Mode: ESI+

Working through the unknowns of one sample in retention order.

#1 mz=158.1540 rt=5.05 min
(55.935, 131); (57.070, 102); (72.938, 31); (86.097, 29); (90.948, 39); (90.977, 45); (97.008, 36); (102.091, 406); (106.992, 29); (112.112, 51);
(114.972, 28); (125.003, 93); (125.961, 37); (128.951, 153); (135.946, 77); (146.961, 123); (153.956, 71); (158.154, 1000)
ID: C9H20NO+; most likely C9H19NO as [M+H]+. No structure assigned.

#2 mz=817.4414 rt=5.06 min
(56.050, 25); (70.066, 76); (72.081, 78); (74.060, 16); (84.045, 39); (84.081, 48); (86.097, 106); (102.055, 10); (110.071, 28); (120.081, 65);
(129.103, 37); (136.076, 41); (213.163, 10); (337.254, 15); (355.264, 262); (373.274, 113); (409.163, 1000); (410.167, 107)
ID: By mass alone: 120.081 C8H10N+, 86.097 C5H12N+, 72.081 C4H10N+, 70.066 C4H8N+.

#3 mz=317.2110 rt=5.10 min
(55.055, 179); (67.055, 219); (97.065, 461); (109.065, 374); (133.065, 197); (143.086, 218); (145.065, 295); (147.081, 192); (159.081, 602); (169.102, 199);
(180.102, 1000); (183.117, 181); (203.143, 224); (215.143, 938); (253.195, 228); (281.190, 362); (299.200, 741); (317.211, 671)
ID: Ion formula C20H29O3+; adduct and structure open. (p = 1.00).
Annotated peaks: 55.055 C4H7+ | 67.055 C5H7+ | 97.065 C6H9O+ | 109.065 C7H9O+ | 133.065 C9H9O+ | 143.086 C11H11+ | 145.065 C10H9O+ | 147.081 C10H11O+ | 159.081 C11H11O+ | 169.102 C13H13+ | 183.117 C14H15+ | 203.143 C14H19O+ | 215.143 C15H19O+ | 253.195 C19H25+ | 281.190 C20H25O+ | 299.200 C20H27O2+ | 317.211 precursor

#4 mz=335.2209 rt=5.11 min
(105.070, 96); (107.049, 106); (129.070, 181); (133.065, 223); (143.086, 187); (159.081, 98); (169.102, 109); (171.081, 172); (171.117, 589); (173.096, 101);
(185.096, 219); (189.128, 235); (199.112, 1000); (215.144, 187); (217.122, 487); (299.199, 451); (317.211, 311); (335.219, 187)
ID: Ion formula C20H31O4+; adduct and structure open. (p = 1.00).
Annotated peaks: 105.070 C8H9+ | 107.049 C7H7O+ | 129.070 C10H9+ | 133.065 C9H9O+ | 143.086 C11H11+ | 159.081 C11H11O+ | 169.102 C13H13+ | 171.081 C12H11O+ | 171.117 C13H15+ | 173.096 C12H13O+ | 189.128 C13H17O+ | 217.122 C14H17O2+ | 317.211 C20H29O3+ | 335.219 precursor
Chance of each structure: delta-12-PGJ2 (LMFA03010020), CCCCCC(O)CC=C1C(=O)C=CC1CC=CCCCC(=O)O as [M+H]+, p=0.35 | delta-12-Prostaglandin D2, CCCCCC(O)CC=C1C(=O)CC(O)C1CC=CCCCC(=O)O as [M+H-H2O]+, p=0.14 | something else, p=0.51

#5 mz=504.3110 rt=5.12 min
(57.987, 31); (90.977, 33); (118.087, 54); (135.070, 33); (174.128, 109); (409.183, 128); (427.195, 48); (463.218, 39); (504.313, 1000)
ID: By mass alone: 174.128 C12H16N+, 118.087 C5H12NO2+.

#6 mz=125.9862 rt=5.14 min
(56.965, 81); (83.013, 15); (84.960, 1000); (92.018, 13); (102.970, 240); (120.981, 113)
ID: Reads as calcium adduct ion (CaC3H4NO2+). (p = 0.65)

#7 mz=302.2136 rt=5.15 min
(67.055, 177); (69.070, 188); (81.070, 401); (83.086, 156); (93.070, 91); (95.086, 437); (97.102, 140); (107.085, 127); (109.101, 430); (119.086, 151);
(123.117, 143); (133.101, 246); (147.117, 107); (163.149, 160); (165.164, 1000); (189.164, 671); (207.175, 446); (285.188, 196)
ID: Tentative composition C16H32NO2S+. (p = 0.81).
Annotated peaks: 67.055 C5H7+ | 69.070 C5H9+ | 81.070 C6H9+ | 83.086 C6H11+ | 93.070 C7H9+ | 95.086 C7H11+ | 97.102 C7H13+ | 107.085 C8H11+ | 109.101 C8H13+ | 119.086 C9H11+ | 123.117 C9H15+ | 133.101 C10H13+ | 147.117 C11H15+ | 163.149 C12H19+ | 165.164 C12H21+ | 189.164 C14H21+ | 207.175 C14H23O+ | 285.188 C16H29O2S+

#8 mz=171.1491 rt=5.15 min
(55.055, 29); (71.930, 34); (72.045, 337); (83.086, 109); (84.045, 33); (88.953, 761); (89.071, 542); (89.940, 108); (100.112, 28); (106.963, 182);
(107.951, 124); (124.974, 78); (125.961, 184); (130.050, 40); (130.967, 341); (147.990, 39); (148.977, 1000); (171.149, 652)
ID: Ion formula C9H19N2O+; adduct and structure open. This scan alone may not settle the call. Much of the strong signal is not assigned to this ion.

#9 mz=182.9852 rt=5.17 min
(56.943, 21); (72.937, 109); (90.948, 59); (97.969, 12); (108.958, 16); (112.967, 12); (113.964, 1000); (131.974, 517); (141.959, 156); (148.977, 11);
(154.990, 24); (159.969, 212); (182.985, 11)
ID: Reads as inorganic or metal-containing ion. (p = 0.80)

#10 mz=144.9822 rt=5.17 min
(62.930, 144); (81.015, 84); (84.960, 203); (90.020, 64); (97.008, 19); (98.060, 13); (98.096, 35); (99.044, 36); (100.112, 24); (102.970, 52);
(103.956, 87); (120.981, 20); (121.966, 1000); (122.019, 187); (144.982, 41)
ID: Reads as inorganic or metal-containing ion. (p = 0.80)

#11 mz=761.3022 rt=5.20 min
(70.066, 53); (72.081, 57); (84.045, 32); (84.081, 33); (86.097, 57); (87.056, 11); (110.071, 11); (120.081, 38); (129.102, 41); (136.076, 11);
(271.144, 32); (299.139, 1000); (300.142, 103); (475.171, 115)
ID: Tentative composition C39H45N4O12+. (p = 0.62).
Annotated peaks: 70.066 C4H8N+ | 72.081 C4H10N+ | 86.097 C5H12N+ | 129.102 C6H13N2O+ | 299.139 C17H19N2O3+ | 475.171 C23H27N2O9+
Chance of each structure for C39H44N4O12 [M+H]+: Bilirubin glucuronide, C=CC1=C(C)C(=Cc2[nH]c(Cc3[nH]c(C=C4NC(=O)C(C)=C4C=C)c(C)c3CCC(=O)O)c(CCC(=O)OC3OC(C(=O)O)C(O)C(O)C3O)c2C)NC1=O, p=0.30 | mono(glucosyluronic acid)bilirubin, C=CC1=C(C)C(=Cc2[nH]c(Cc3[nH]c(C=C4NC(=O)C(C)=C4C=C)c(C)c3CCC(=O)OC3OC(C(=O)O)C(O)C(O)C3O)c(CCC(=O)O)c2C)NC1=O, p=0.15 | something else, p=0.55

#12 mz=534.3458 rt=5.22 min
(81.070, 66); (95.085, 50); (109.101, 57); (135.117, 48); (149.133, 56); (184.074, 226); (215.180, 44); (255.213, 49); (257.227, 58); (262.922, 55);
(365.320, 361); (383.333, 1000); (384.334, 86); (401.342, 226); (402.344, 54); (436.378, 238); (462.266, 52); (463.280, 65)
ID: Ion formula C27H52NO7S+; adduct and structure open. This scan alone may not settle the call.

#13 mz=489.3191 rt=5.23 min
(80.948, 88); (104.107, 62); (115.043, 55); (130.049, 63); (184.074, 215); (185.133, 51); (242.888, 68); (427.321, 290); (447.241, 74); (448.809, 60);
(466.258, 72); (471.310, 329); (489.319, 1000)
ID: Mass differences fit H2O to 471.310. By mass alone: 130.049 C5H8NO3+, 104.107 C5H14NO+. Often a marker: 104.107 (choline); isomers are possible.

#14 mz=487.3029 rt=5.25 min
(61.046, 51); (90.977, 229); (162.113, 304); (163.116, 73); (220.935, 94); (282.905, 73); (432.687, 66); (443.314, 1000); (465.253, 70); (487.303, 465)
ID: Tentative composition C27H44NaO6+. (p = 0.61).
Annotated peaks: 443.314 C26H44NaO4+ | 487.303 precursor

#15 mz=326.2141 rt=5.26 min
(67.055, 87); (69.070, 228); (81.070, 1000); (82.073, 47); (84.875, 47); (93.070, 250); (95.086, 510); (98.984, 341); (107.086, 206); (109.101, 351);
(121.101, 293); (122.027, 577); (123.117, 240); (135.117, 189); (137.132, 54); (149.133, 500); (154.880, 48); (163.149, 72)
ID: [M+H]+ of C18H31NO2S, probably S-farnesylcysteine, CC(C)=CCCC(C)=CCCC(C)=CCSCC(N)C(=O)O. (p = 0.70).
Annotated peaks: 67.055 C5H7+ | 69.070 C5H9+ (piece *CC=C(C)C) | 81.070 C6H9+ | 93.070 C7H9+ | 95.086 C7H11+ | 107.086 C8H11+ | 109.101 C8H13+ | 121.101 C9H13+ | 122.027 C3H8NO2S+ | 123.117 C9H15+ (piece *C=C(C)CCC=C(C)C) | 135.117 C10H15+ | 137.132 C10H17+ (piece *CC=C(C)CCC=C(C)C) | 149.133 C11H17+ | 163.149 C12H19+
Chance of each structure for C18H31NO2S [M+H]+: S-farnesylcysteine, CC(C)=CCCC(C)=CCCC(C)=CCSCC(N)C(=O)O, p=0.70 | CC(C)=CCCC(C)=CCCC(C)=CCNC(CS)C(=O)O, p=0.08 | something else, p=0.22
